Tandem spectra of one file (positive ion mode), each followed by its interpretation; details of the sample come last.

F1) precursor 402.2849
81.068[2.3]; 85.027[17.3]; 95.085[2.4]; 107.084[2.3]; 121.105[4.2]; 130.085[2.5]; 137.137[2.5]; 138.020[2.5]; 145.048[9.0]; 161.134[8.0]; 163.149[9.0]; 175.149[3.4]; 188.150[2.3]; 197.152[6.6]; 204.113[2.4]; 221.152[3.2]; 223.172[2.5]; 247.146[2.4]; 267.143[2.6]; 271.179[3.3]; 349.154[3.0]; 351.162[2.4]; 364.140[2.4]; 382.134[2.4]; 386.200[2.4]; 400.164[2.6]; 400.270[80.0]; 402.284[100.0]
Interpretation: Candidate ion formulas, none certain: C21H40NO6+ 0.53. If C21H40NO6+: assigned ions: 221.152 C14H21O2+, 197.152 C12H21O2+, 175.149 C13H19+, 163.149 C12H19+, 161.134 C12H17+, 145.048 C6H9O4+, 85.027 C4H5O2+. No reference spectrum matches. RT 3.7 min.

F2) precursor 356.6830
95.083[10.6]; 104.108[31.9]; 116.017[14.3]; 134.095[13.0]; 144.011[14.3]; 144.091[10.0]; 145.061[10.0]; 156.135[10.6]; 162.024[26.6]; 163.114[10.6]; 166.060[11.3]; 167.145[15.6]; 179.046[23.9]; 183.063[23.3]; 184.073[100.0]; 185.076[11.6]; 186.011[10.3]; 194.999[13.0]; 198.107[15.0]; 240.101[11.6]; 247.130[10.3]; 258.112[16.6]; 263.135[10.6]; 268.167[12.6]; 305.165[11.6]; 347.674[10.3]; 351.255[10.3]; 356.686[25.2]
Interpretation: Small ions: 104.108 C5H14NO+. No formula scored well. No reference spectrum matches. RT 3.7 min.

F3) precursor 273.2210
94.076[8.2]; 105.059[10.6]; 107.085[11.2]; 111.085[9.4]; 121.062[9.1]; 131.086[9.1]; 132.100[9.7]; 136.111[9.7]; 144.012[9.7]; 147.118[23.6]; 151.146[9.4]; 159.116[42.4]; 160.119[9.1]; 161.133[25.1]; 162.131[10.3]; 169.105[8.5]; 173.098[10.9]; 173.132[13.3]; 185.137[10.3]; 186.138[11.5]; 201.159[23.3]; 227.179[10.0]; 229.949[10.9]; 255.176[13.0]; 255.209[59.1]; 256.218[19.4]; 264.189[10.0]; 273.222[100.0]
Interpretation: Ion formula C19H29O+; adduct and structure open. RT 3.7 min.

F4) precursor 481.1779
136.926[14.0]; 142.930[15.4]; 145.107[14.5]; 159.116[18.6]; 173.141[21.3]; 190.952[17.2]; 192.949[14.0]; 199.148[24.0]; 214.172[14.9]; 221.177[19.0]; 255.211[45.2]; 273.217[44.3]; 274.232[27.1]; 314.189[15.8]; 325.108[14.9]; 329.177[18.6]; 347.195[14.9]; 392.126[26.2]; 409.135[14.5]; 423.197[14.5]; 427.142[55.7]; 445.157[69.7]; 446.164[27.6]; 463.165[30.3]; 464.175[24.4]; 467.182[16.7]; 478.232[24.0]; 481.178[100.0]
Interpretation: Precursor loses H2O to 463.165, 2 H2O to 445.157. No formula scored well. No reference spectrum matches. RT 3.8 min.

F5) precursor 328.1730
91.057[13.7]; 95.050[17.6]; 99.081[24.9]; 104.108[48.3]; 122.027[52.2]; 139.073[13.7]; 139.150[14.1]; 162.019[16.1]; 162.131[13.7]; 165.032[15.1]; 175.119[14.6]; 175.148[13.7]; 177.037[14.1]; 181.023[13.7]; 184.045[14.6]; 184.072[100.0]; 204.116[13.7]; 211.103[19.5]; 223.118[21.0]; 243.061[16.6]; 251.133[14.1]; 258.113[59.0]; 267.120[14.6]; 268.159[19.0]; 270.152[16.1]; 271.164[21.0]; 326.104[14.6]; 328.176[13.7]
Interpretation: Small ions: 139.150 C10H19+, 104.108 C5H14NO+. No formula scored well. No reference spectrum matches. RT 3.8 min.

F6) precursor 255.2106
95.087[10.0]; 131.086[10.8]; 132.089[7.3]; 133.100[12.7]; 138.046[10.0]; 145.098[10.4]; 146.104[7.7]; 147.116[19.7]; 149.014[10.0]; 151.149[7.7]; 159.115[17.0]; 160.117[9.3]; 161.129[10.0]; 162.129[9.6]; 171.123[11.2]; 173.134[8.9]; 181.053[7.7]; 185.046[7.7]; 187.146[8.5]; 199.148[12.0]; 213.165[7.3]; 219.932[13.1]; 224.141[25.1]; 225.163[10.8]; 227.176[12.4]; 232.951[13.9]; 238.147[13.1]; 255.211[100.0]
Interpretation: Ion formula C19H27+; adduct and structure open. Another ion of the same compound would help confirm this. RT 3.8 min.

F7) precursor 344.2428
81.061[2.0]; 95.046[2.0]; 95.091[2.4]; 123.116[19.4] C9H15+; 124.123[2.8]; 129.065[3.4]; 129.085[2.2]; 130.048[3.6] C5H8NO3+; 130.067[1.9] C9H8N+; 139.054[2.0] C11H7+; 139.120[3.0]; 141.127[16.5] C9H17O+; 141.157[2.2]; 142.130[2.5]; 144.105[4.1]; 145.054[3.4]; 147.078[2.6]; 149.099[2.2]; 165.137[2.2]; 171.118[2.0] C13H15+; 191.117[2.2]; 215.165[2.7] C12H23O3+; 245.140[1.9] C12H21O5+; 285.164[2.5]; 298.206[2.3]; 308.189[2.0]; 325.209[2.2]; 344.244[100.0] C18H34NO5+ precursor
Interpretation: Tentatively the lipid CAR 11:1;O (C18H33NO5, [M+H]+). A better scan would help confirm this. RT 3.8 min.

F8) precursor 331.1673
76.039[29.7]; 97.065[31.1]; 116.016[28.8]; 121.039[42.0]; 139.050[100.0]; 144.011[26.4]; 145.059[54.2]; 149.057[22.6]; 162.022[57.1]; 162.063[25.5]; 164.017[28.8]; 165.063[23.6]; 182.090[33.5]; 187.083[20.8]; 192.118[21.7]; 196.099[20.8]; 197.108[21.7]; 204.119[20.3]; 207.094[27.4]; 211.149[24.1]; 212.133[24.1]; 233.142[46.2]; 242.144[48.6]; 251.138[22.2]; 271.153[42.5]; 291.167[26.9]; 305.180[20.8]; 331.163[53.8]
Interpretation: Small ions: 145.059 C5H9N2O3+, 76.039 C2H6NO2+. No formula scored well. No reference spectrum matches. RT 3.8 min.

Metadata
Sample origin: Homo sapiens
Mass spectrometer: maXis
Method: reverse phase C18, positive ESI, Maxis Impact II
Time: Week 7
Clinical group: healthy
Material: skin swab, armpit
Project: Lululemon clothes study
